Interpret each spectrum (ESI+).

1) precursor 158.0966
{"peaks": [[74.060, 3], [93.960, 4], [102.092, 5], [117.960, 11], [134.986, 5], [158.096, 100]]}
Likely inorganic or metal-containing ion. A better scan would help confirm this. (p = 0.75). tR 4.6 min.

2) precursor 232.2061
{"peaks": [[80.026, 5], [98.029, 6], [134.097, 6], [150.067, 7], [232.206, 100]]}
Best ion formula, uncertain: C16H26N+. A better scan would help confirm this. tR 4.6 min.

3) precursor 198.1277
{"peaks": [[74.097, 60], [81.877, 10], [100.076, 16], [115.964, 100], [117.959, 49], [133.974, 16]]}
Best ion formula, uncertain: C14H16N+. This spectrum alone may not be enough to confirm it. Much of the strong signal is not assigned to this ion. tR 4.9 min.

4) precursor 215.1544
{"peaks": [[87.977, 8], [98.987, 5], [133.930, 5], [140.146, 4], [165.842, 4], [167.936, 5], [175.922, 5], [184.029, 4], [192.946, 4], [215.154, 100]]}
Best ion formula, uncertain: C14H19N2+. Another ion of the same compound would help confirm this. tR 5.0 min.

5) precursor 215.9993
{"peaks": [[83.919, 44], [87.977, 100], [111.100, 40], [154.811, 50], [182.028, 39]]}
Likely inorganic or metal-containing ion. (p = 0.65). tR 5.0 min.

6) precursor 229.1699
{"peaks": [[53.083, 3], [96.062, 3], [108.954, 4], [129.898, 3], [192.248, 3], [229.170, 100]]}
The ion is C15H21N2+. A better scan would help confirm this. tR 5.1 min.

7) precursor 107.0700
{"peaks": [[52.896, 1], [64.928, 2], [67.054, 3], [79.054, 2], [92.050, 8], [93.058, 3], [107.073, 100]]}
No confident match or formula. tR 5.5 min.

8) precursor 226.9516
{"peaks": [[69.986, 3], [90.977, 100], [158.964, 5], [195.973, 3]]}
Likely inorganic or metal-containing ion. (p = 0.65). tR 5.7 min.

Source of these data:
Mass spectrometer: Q Exactive
This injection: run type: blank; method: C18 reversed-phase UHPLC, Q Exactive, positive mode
Project: SEED - Rat Cecum
